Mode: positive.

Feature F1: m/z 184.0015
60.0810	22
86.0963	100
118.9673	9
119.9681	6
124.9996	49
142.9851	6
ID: Reads as inorganic or metal-containing ion. This scan alone may not settle the call. Eluted at 879 s.

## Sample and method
Sample origin: Homo sapiens
Preparation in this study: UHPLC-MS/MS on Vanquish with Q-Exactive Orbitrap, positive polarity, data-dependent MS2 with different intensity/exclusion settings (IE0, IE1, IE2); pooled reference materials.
Sample: material: meconium; method: LC-MS/MS positive, data-dependent MS2 setting IE2
Title: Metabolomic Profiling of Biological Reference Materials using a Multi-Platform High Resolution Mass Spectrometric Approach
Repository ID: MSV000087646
